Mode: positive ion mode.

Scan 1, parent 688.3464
#1 67.055 [25] "C5H7+"
#2 79.054 [26] "C6H7+"
#3 81.070 [15] "C6H9+"
#4 86.097 [17] "C5H12N+"
#5 91.054 [18] "C7H7+"
#6 91.890 [14]
#7 93.070 [29] "C7H9+"
#8 105.070 [18] "C8H9+"
#9 106.065 [18] "C7H8N+"
#10 107.086 [12] "C8H11+"
#11 119.086 [16] "C9H11+"
#12 122.060 [73] "C7H8NO+"
#13 131.086 [15] "C10H11+"
#14 140.071 [53] "C7H10NO2+"
#15 152.071 [30] "C8H10NO2+"
#16 170.081 [24] "C8H12NO3+"
#17 184.074 [100] "C5H15NO4P+"
#18 188.092 [65] "C8H14NO4+"
#19 206.103 [13] "C8H16NO5+"
#20 220.037 [22] "C7H11NO5P+"
#21 385.273 [40] "C18H42O6P+"
#22 386.277 [14]
Best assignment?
[M+H]+ of C33H54NO12P; a weak lead is CCC=CCC=CCC=CCC=CCC=CCC=CCCC(=O)OC(CO)COP(=O)(O)OCCNCC1(O)OCC(O)C(O)C1O or something close to it. A better scan would help confirm this. Confidence 0.51. It comes off at 4.9 min.
Ranked candidates for C33H54NO12P [M+H]+: 26% CCC=CCC=CCC=CCC=CCC=CCC=CCCC(=O)OCC(O)COP(=O)(O)OCCNCC1(O)OCC(O)C(O)C1O; 21% CCC=CCC=CCC=CCC=CCC=CCC=CCCC(=O)OC(CO)COP(=O)(O)OCCNCC1(O)OCC(O)C(O)C1O; 53% not listed

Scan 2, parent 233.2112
#1 57.070 [45] "C4H9+"
#2 71.086 [74] "C5H11+"
#3 85.101 [39] "C6H13+"
#4 89.060 [100]
#5 102.055 [8]
#6 107.070 [58] "C4H11O3+"
What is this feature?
[M+H]+ of C13H28O3; best candidate, uncertain: 2-(2-nonoxyethoxy)ethanol, CCCCCCCCCOCCOCCO. Class: Organooxygen compounds. Confidence 0.57. It comes off at 5.0 min.
Ranked candidates for C13H28O3 [M+H]+: 57% 2-(2-nonoxyethoxy)ethanol, CCCCCCCCCOCCOCCO; 4% 2-[2-(7-methyloctoxy)ethoxy]ethanol, CC(C)CCCCCCOCCOCCO; 39% not listed

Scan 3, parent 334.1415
#1 50.931 [2]
#2 81.070 [3] "C6H9+"
#3 90.977 [4]
#4 93.070 [2] "C7H9+"
#5 95.086 [2] "C7H11+"
#6 103.028 [2]
#7 109.101 [3] "C8H13+"
#8 115.076 [3] "C6H11O2+"
#9 117.015 [2]
#10 147.117 [3] "C11H15+"
#11 149.060 [12] "C9H9O2+"
#12 150.063 [10]
#13 165.091 [3] "C10H13O2+"
#14 230.875 [2]
#15 232.095 [2] "C11H15NNaO3+"
#16 274.282 [3]
#17 293.152 [2]
#18 334.141 [100] "C19H21NNaO3+ (precursor)"
What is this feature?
[M+Na]+ of C19H21NO3; best candidate, uncertain: Piperettine, O=C(C=CC=CC=Cc1ccc2c(c1)OCO2)N1CCCCC1. Class: Benzodioxoles. This ion alone may not settle the call. Confidence 0.67. It comes off at 5.0 min.

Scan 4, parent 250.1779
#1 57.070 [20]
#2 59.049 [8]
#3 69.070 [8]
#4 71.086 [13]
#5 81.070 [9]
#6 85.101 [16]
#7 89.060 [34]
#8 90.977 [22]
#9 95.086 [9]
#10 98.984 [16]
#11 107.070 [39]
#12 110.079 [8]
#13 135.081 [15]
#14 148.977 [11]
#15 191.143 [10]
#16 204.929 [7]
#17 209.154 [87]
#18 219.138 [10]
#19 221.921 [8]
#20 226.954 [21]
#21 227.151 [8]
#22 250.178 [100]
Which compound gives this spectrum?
By mass alone: 107.070 C4H11O3+, 95.086 C7H11+, 89.060 C4H9O2+, 85.101 C6H13+, 81.070 C6H9+, 71.086 C5H11+, 69.070 C5H9+, 59.049 C3H7O+, 57.070 C4H9+. It comes off at 5.0 min.

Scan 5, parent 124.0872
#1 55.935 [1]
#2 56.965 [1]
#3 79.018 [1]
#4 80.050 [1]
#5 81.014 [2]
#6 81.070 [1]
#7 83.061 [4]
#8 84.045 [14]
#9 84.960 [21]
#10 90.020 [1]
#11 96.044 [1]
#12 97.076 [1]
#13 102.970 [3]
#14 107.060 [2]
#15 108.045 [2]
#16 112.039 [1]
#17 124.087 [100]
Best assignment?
Tentative composition C6H10N3+. The call may need more than this one scan. It comes off at 4.9 min.

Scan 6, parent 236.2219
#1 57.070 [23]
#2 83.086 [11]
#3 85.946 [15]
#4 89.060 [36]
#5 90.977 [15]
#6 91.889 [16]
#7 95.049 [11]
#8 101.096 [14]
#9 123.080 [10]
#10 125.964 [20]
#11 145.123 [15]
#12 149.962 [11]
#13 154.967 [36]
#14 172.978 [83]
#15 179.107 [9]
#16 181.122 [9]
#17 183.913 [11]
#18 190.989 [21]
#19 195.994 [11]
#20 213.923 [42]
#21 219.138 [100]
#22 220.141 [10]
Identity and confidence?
Composition C12H30NO3+; not identified further. A better scan would help confirm this. Some main peaks are unassigned, so the spectrum may be mixed. It comes off at 5.0 min.

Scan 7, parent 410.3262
#1 60.066 [6]
#2 81.070 [7] "C6H9+"
#3 91.889 [12]
#4 95.086 [8] "C7H11+"
#5 108.967 [6]
#6 116.930 [7]
#7 119.086 [9] "C9H11+"
#8 135.118 [16] "C10H15+"
#9 147.118 [8] "C11H15+"
#10 149.133 [8] "C11H17+"
#11 175.148 [13] "C13H19+"
#12 189.165 [9]
#13 192.050 [7]
#14 195.139 [13]
#15 215.180 [12] "C16H23+"
#16 221.155 [8]
#17 339.269 [11] "C24H35O+"
#18 357.279 [100] "C24H37O2+"
#19 358.283 [29]
#20 363.250 [8]
#21 364.378 [7]
#22 410.325 [19] "C24H44NO4+ (precursor)"
What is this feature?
Likely ChenoDeoxyCholic acid, CC(CCC(=O)O)C1CCC2C3C(O)CC4CC(O)CCC4(C)C3CCC12C or a close isomer (C24H40O4, [M+NH4]+). Class: Steroids and steroid derivatives. Confidence 0.82. It comes off at 4.9 min.
Ranked candidates for C24H40O4 [M+NH4]+: 20% Deoxycholic acid, CC(CCC(=O)O)C1CCC2C3CCC4CC(O)CCC4(C)C3CC(O)C12C; 15% Hyodeoxycholic acid, CC(CCC(=O)O)C1CCC2C3CC(O)C4CC(O)CCC4(C)C3CCC12C; 11% ChenoDeoxyCholic acid, CC(CCC(=O)O)C1CCC2C3C(O)CC4CC(O)CCC4(C)C3CCC12C; 7% CC(CCC(=O)O)C1CCC2C3CCC4CC(O)CCC4(C)C3C(O)CC12C; 4% 1beta,3alpha-Dihydroxy-5beta-cholan-24-oic Acid, CC(CCC(=O)O)C1CCC2C3CCC4CC(O)CC(O)C4(C)C3CCC12C; 43% not listed

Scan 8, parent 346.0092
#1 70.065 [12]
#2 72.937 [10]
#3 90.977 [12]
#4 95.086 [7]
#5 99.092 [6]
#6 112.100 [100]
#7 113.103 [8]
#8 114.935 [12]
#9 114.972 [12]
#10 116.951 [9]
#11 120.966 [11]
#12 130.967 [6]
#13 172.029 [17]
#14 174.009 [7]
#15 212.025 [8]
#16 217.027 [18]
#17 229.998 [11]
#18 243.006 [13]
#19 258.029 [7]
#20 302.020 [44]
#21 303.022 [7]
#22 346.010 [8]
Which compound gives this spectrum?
Probably not a sample metabolite as such: iron adduct ion, FeC10H14N2O8+. A better scan would help confirm this. Confidence 0.70. It comes off at 4.9 min.

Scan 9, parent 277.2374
#1 57.070 [18] "C4H9+"
#2 71.086 [31] "C5H11+"
#3 85.101 [18] "C6H13+"
#4 89.060 [100]
#5 90.063 [4]
#6 107.070 [4] "C4H11O3+"
#7 133.086 [17]
#8 151.097 [29] "C6H15O4+"
#9 213.923 [6]
What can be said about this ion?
[M+H]+ of C15H32O4; best candidate, uncertain: 2-[2-(2-nonoxyethoxy)ethoxy]ethanol, CCCCCCCCCOCCOCCOCCO. Class: Organooxygen compounds. Confidence 0.66. It comes off at 5.0 min.
Ranked candidates for C15H32O4 [M+H]+: 66% 2-[2-(2-nonoxyethoxy)ethoxy]ethanol, CCCCCCCCCOCCOCCOCCO; 34% not listed

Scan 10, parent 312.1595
#1 69.070 [13] "C5H9+"
#2 84.081 [6] "C5H10N+ tetrahydropyridinium (piperidine type)"
#3 86.097 [8] "C5H12N+ (*N1CCCCC1)"
#4 112.076 [52] "C6H10NO+ (*C(=O)N1CCCCC1)"
#5 131.049 [7] "C9H7O+"
#6 141.070 [18] "C11H9+"
#7 161.060 [5] "C10H9O2+"
#8 164.107 [5] "C10H14NO+ (*C=CC=CC(=O)N1CCCCC1)"
#9 169.065 [48] "C12H9O+"
#10 170.068 [6]
#11 197.060 [18] "C13H9O2+"
#12 199.076 [20] "C13H11O2+ (*C=CC=CC=Cc1ccc2c(c1)OCO2)"
#13 227.070 [100] "C14H11O3+ (*C(=O)C=CC=CC=Cc1ccc2c(c1)OCO2)"
#14 228.074 [17]
#15 312.159 [20] "C19H22NO3+ (precursor)"
Which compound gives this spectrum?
[M+H]+ of C19H21NO3, probably Piperettine, O=C(C=CC=CC=Cc1ccc2c(c1)OCO2)N1CCCCC1. Class: Benzodioxoles. Confidence 0.72. It comes off at 5.0 min.
Ranked candidates for C19H21NO3 [M+H]+: 72% Piperettine, O=C(C=CC=CC=Cc1ccc2c(c1)OCO2)N1CCCCC1; 28% not listed

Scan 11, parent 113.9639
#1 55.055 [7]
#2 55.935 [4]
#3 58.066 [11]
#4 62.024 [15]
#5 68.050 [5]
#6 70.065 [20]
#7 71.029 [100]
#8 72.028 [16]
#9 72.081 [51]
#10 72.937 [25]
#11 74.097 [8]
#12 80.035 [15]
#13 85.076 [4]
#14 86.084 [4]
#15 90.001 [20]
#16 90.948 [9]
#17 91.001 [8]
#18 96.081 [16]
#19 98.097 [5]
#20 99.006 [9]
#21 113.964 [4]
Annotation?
Not annotated. It comes off at 4.9 min.

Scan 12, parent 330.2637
#1 69.070 [9] "C5H9+"
#2 81.070 [15] "C6H9+"
#3 95.086 [20] "C7H11+"
#4 97.065 [13] "C6H9O+"
#5 98.984 [100]
#6 99.044 [7] "C5H7O2+"
#7 107.085 [12] "C8H11+"
#8 109.065 [7] "C7H9O+"
#9 109.102 [9] "C8H13+"
#10 117.106 [8]
#11 121.102 [11] "C9H13+"
#12 123.081 [9] "C8H11O+"
#13 132.871 [7]
#14 133.101 [11] "C10H13+"
#15 139.112 [8] "C9H15O+"
#16 176.989 [11]
#17 226.878 [12]
#18 266.874 [18]
#19 268.137 [9]
#20 277.216 [20] "C18H29O2+"
#21 295.227 [93] "C18H31O3+"
#22 296.231 [17]
What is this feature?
C18H36NO4+; most likely C18H32O4 as [M+NH4]+. No structure assigned. Confidence 0.91. It comes off at 4.9 min.

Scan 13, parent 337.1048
#1 57.070 [13] "C4H9+"
#2 69.070 [4] "C5H9+"
#3 71.086 [32] "C5H11+"
#4 85.101 [20] "C6H13+"
#5 89.060 [100]
#6 107.071 [6] "C4H11O3+"
#7 133.086 [39]
#8 151.097 [6]
#9 177.113 [8]
#10 195.123 [29]
#11 215.201 [4]
#12 321.264 [41]
#13 337.105 [25] "C18H18NaO5+ (precursor)"
Best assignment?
Tentative composition C18H18NaO5+. This ion alone may not settle the call. Confidence 0.89. It comes off at 5.0 min.

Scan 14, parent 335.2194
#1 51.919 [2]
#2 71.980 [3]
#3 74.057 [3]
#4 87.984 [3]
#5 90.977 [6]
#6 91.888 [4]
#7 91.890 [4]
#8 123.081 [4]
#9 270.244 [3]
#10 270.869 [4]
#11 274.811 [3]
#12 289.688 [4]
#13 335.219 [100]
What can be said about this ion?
Composition C18H32NaO4+; not identified further. A better scan would help confirm this. It comes off at 4.9 min.

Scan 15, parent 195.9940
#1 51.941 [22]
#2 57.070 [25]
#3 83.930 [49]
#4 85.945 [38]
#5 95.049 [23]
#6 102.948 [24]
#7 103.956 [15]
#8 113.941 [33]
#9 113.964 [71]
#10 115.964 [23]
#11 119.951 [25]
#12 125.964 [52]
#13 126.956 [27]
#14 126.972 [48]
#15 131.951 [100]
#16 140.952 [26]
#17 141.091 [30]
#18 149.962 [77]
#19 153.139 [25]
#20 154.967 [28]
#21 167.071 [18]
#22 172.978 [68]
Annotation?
Likely inorganic or metal-containing ion. Confidence 0.80. It comes off at 4.9 min.

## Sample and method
Sample origin: Homo sapiens
MS platform: Q Exactive
Study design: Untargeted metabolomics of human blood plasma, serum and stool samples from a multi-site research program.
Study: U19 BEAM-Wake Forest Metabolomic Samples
